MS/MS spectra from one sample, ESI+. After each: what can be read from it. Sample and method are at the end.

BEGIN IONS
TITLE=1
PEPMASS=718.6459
701.614 38
700.618 19
683.609 25 C44H79N2O3+
682.587 25
665.595 100 C44H77N2O2+
664.579 14
419.343 7
401.351 35
385.328 9
384.326 49
END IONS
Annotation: Tentative composition C44H84N3O4+. Retention time: 8.9 min.
Possible structures for C44H80N2O4 [M+NH4]+ (probability): 0.30 CCCCCCC(O)CCCCCCCCCCC(=O)NCc1cccc(CNC(=O)CCCCCCCCCCC(O)CCCCCC)c1; 0.08 CCCCCCC(O)CCCCCCCCCCC(=O)NCc1ccc(CNC(=O)CCCCCCCCCCC(O)CCCCCC)cc1; 0.62 none of these

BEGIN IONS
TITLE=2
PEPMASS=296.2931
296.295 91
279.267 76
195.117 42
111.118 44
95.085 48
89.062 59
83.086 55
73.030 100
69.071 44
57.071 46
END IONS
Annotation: Tentative composition C19H38NO+. A better scan would help confirm this. Retention time: 9.0 min.

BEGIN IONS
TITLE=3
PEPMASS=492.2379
492.236 100 C29H34NO6+ (precursor)
325.142 27 C20H21O4+
189.092 28 C12H13O2+
163.076 77 C10H11O2+
159.079 20
147.080 15 C10H11O+
145.063 37
133.065 57 C9H9O+
107.050 44 C7H7O+
105.071 37 C8H9+
END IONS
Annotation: Likely formula C29H30O6 ([M+NH4]+, ion C29H34NO6+). Retention time: 9.0 min.
Possible structures for C29H30O6 [M+NH4]+ (probability): 0.09 c1ccc(OCC2CO2)c(Cc2cccc(Cc3ccccc3OCC3CO3)c2OCC2CO2)c1; 0.06 CC(c1ccc(OCC2CO2)cc1)(c1ccc(OCC2CO2)cc1)c1ccc(OCC2CO2)cc1; 0.04 c1cc(OCC2CO2)ccc1Cc1ccc(Cc2ccc(OCC3CO3)cc2)c(OCC2CO2)c1; 0.81 none of these

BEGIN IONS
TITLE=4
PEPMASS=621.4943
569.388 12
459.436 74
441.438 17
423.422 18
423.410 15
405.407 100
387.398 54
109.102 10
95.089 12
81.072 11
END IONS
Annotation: Small ions: 109.102 C8H13+, 81.072 C6H9+. Retention time: 8.7 min.

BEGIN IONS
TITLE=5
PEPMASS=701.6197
701.612 28
683.625 8
683.592 13
665.597 100 C44H77N2O2+
401.352 34 C26H45N2O+
384.326 43 C26H42NO+
367.299 4
355.298 3
131.087 2
END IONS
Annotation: [M+H]+ of C44H80N2O4; a weak lead is CCCCCCC(O)CCCCCCCCCCC(=O)NCc1cccc(CNC(=O)CCCCCCCCCCC(O)CCCCCC)c1 or something close to it. Retention time: 9.0 min.
Possible structures for C44H80N2O4 [M+H]+ (probability): 0.54 CCCCCCC(O)CCCCCCCCCCC(=O)NCc1cccc(CNC(=O)CCCCCCCCCCC(O)CCCCCC)c1; 0.05 CCCCCCC(O)CCCCCCCCCCC(=O)NCc1ccc(CNC(=O)CCCCCCCCCCC(O)CCCCCC)cc1; 0.41 none of these

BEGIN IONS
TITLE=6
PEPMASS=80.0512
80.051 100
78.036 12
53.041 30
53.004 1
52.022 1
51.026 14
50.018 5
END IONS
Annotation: Composition C5H6N+; not identified further. Retention time: 9.1 min.

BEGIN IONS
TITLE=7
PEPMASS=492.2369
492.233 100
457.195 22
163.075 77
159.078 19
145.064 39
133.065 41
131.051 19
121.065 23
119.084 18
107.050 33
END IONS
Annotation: Unassigned. Retention time: 8.7 min.

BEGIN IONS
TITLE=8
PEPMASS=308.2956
291.268 100 C20H35O+
273.262 39
109.103 49 C8H13+
95.086 57 C7H11+
93.072 33
83.088 37
81.072 76
69.072 48
67.055 45 C5H7+
55.057 41
END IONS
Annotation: Composition C20H38NO+; not identified further. A better scan would help confirm this. Retention time: 8.9 min.

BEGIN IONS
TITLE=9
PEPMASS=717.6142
717.611 46 C44H81N2O5+ (precursor)
699.612 19 C44H79N2O4+
699.570 11
681.593 100 C44H77N2O3+
663.586 56 C44H75N2O2+
417.350 24 C26H45N2O2+
401.355 16 C26H45N2O+
400.324 9 C26H42NO2+
384.325 29 C26H42NO+
372.325 10 C25H42NO+
END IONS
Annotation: Likely formula C44H80N2O5 ([M+H]+, ion C44H81N2O5+). Retention time: 8.9 min.

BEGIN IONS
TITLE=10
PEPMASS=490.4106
455.372 100 C27H51O5+
437.361 73 C27H49O4+
381.333 20
363.323 12
345.321 5
121.104 3
109.101 4 C8H13+
95.087 5 C7H11+
83.086 3
81.071 3
END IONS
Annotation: A weak lead: MG 24:1;O2, C27H52O6, [M+NH4]+. Retention time: 9.0 min.

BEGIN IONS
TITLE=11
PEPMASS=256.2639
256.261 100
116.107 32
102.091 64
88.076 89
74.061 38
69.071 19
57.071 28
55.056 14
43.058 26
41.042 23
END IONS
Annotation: Formula candidates: C16H34NO+ (78% of fragment height). The first would be C16H33NO as [M+H]+. Under C16H34NO+: assigned ions: 116.107 C6H14NO+, 102.091 C5H12NO+, 88.076 C4H10NO+, 74.061 C3H8NO+, 69.071 C5H9+, 57.071 C4H9+. Retention time: 8.7 min.

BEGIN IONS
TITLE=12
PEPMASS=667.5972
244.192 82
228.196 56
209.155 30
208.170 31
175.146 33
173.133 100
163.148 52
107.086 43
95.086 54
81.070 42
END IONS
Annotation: Formula candidates: C40H79N2O5+ (100% of fragment height). Small ions: 95.086 C7H11+, 81.070 C6H9+. Retention time: 8.9 min.

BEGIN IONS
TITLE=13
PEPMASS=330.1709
189.092 34 C12H13O2+
177.097 23
163.077 65 C10H11O2+
159.080 22 C11H11O+
133.066 92 C9H9O+
121.064 16 C8H9O+
115.055 33 C9H7+
107.051 66 C7H7O+
105.070 100 C8H9+
91.054 25 C7H7+
END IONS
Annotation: [M+NH4]+ of C19H20O4; a weak lead is c1cc(OCC2CO2)ccc1Cc1ccc(OCC2CO2)cc1 or something close to it. Likely class: Benzene and substituted derivatives. Retention time: 9.0 min.
Possible structures for C19H20O4 [M+NH4]+ (probability): 0.29 c1cc(OCC2CO2)ccc1Cc1ccc(OCC2CO2)cc1; 0.12 c1ccc(OCC2CO2)c(Cc2ccccc2OCC2CO2)c1; 0.07 c1ccc(OCC2CO2)c(Cc2ccc(OCC3CO3)cc2)c1; 0.52 none of these

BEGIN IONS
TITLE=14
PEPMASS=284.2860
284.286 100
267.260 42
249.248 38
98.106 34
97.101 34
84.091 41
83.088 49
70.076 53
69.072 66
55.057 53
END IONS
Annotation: Neutral losses: NH3 to 267.260, H2O + NH3 to 249.248. Small ions: 69.072 C5H9+. Retention time: 8.9 min.

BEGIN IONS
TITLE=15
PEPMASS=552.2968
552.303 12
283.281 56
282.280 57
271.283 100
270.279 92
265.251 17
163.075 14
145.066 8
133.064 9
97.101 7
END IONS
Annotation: Tentative composition C32H42NO7+. A better scan would help confirm this. Retention time: 9.0 min.

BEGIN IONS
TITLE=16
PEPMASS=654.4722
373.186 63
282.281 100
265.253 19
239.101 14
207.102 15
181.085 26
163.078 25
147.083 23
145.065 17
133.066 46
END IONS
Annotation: Not annotated. Retention time: 8.8 min.

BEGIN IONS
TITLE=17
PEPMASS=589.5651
308.293 73 C20H38NO+
291.269 67 C20H35O+
282.280 100 C18H36NO+
273.259 27 C20H33+
265.253 17 C18H33O+
247.243 16 C18H31+
109.102 10 C8H13+
97.102 10 C7H13+
95.087 11 C7H11+
81.072 9
END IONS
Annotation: Tentative composition C38H73N2O2+. Retention time: 8.9 min.

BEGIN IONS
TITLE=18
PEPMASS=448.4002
413.361 100 C25H49O4+
395.349 10
339.326 7 C22H43O2+
321.312 15
303.304 9 C22H39+
135.117 5 C10H15+
121.101 4 C9H13+
97.102 5 C7H13+
95.087 5
81.071 5 C6H9+
END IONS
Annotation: A weak lead: MG 22:0;O, C25H50O5, [M+NH4]+. Retention time: 8.7 min.

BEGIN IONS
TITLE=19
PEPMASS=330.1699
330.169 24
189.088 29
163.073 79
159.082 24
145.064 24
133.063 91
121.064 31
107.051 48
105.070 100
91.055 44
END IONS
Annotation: Composition C19H24NO4+; not identified further. Another ion of the same compound would help confirm this. Retention time: 9.0 min.

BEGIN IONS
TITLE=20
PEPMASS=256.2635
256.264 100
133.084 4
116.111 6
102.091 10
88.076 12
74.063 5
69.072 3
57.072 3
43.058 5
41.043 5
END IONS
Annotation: [M+H]+ of C16H33NO; a weak lead is Palmitamide, CCCCCCCCCCCCCCCC(N)=O or something close to it. Retention time: 9.0 min.

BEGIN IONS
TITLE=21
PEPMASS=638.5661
638.569 5 C39H76NO5+ (precursor)
339.323 5
339.283 5
282.280 100 C18H36NO+
265.254 21 C18H33O+
247.243 18 C18H31+
135.117 5 C10H15+
132.103 10 C6H14NO2+
97.103 4
95.087 6 C7H11+
END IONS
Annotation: Likely formula C39H75NO5 ([M+H]+, ion C39H76NO5+). Retention time: 9.0 min.

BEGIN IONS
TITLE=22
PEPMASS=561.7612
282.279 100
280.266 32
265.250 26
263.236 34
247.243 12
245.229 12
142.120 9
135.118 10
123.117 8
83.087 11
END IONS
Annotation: Small ions: 135.118 C10H15+, 123.117 C9H15+, 83.087 C6H11+. Retention time: 8.8 min.

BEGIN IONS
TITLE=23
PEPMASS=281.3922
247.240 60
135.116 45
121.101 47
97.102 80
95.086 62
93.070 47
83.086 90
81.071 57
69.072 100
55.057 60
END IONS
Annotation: Small ions: 81.071 C6H9+, 69.072 C5H9+. Retention time: 8.9 min.

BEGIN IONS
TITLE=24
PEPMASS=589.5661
308.295 61 C20H38NO+
291.268 59 C20H35O+
282.278 100 C18H36NO+
273.257 18 C20H33+
265.252 17 C18H33O+
247.242 15 C18H31+
135.118 8 C10H15+
97.102 8 C7H13+
95.086 11 C7H11+
81.071 8 C6H9+
END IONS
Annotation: Tentative composition C38H73N2O2+. Retention time: 8.9 min.

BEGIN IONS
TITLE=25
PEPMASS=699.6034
699.602 46 C44H79N2O4+ (precursor)
681.590 34 C44H77N2O3+
664.587 8
663.586 100 C44H75N2O2+
401.354 22 C26H45N2O+
399.337 18 C26H43N2O+
384.328 33 C26H42NO+
382.312 18 C26H40NO+
381.391 4
355.296 6 C20H39N2O3+
END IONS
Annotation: Tentative composition C44H79N2O4+. Another ion of the same compound would help confirm this. Retention time: 9.1 min.

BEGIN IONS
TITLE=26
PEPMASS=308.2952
308.297 32 C20H38NO+ (precursor)
291.270 88 C20H35O+
273.258 56 C20H33+
109.102 50 C8H13+
95.086 100 C7H11+
83.087 53 C6H11+
81.071 78 C6H9+
69.072 60
67.055 43 C5H7+
55.056 41
END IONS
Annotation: Likely formula C20H37NO ([M+H]+, ion C20H38NO+). Retention time: 9.0 min.

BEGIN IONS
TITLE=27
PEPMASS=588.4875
588.479 81 C33H66NO7+ (precursor)
570.474 66 C33H64NO6+
552.450 100
534.439 71 C29H60NO7+
308.294 52 C20H38NO+
306.269 78
305.260 24
291.268 20 C20H35O+
282.278 76 C18H36NO+
264.263 23
END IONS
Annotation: Likely formula C33H65NO7 ([M+H]+, ion C33H66NO7+). A better scan would help confirm this. Retention time: 9.0 min.

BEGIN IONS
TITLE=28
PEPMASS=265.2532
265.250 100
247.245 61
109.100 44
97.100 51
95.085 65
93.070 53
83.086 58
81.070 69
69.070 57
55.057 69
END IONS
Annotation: Small ions: 97.100 C7H13+, 83.086 C6H11+, 69.070 C5H9+. Retention time: 8.8 min.

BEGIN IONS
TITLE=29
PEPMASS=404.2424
263.171 30
239.105 22
181.087 33 C10H13O3+
163.078 100
147.080 42 C10H11O+
145.066 40 C10H9O+
133.065 76 C9H9O+
107.050 64 C7H7O+
105.071 46 C8H9+
91.054 25 C7H7+
END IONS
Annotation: Composition C23H34NO5+; not identified further. Retention time: 9.1 min.

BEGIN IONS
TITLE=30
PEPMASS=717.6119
717.622 25 C44H81N2O5+ (precursor)
699.599 31 C44H79N2O4+
681.592 100 C44H77N2O3+
663.605 13 C41H79N2O4+
663.576 41
417.346 17
401.350 26
400.325 13 C26H42NO2+
384.327 32 C26H42NO+
304.266 15 C20H34NO+
END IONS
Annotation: Likely formula C44H80N2O5 ([M+H]+, ion C44H81N2O5+). Retention time: 8.8 min.

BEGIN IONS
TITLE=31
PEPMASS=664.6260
467.374 9
383.352 100 C24H47O3+
383.215 13
365.340 20 C24H45O2+
347.329 19 C24H43O+
329.325 18
305.305 5
282.280 13 C18H36NO+
193.155 5
97.103 9 C7H13+
END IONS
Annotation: Tentative composition C42H82NO4+. Another ion of the same compound would help confirm this. Retention time: 8.9 min.

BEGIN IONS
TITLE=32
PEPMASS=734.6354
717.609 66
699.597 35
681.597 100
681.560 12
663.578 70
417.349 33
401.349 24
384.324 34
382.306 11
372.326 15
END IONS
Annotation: Formula candidates: C44H84N3O5+ (86% of fragment height). Neutral losses: NH3 to 717.609, H2O + NH3 to 699.597. Retention time: 8.8 min.

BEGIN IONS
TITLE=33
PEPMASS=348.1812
210.073 9
207.103 9 C12H15O3+
181.086 25 C10H13O3+
163.075 32 C10H11O2+
159.076 8
133.066 100 C9H9O+
121.066 18 C8H9O+
107.048 26 C7H7O+
105.069 30 C8H9+
91.056 11 C7H7+
END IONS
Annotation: Likely formula C19H22O5 ([M+NH4]+, ion C19H26NO5+). Retention time: 9.0 min.
Possible structures for C19H22O5 [M+NH4]+ (probability): 0.13 OCC(O)COc1ccc(Cc2ccc(OCC3CO3)cc2)cc1; 0.06 OCC(O)COc1ccccc1Cc1ccccc1OCC1CO1; 0.05 OCC(O)COc1ccccc1Cc1ccc(OCC2CO2)cc1; 0.76 none of these

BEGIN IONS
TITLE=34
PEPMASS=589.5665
308.296 55 C20H38NO+
291.269 57 C20H35O+
282.280 100 C18H36NO+
273.259 15 C20H33+
265.255 20 C18H33O+
247.243 17 C18H31+
135.117 8 C10H15+
109.102 10 C8H13+
95.087 11 C7H11+
81.072 10
END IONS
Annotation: Tentative composition C38H73N2O2+. Retention time: 9.0 min.

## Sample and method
Source given for the study: unidentified soil organisms
MS platform: TripleTOF 5600
Study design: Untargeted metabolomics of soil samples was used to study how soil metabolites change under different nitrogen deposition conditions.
Method: positive mode, TripleTOF 5600
Material: soil
Title: Nitrogen deposition soil samples
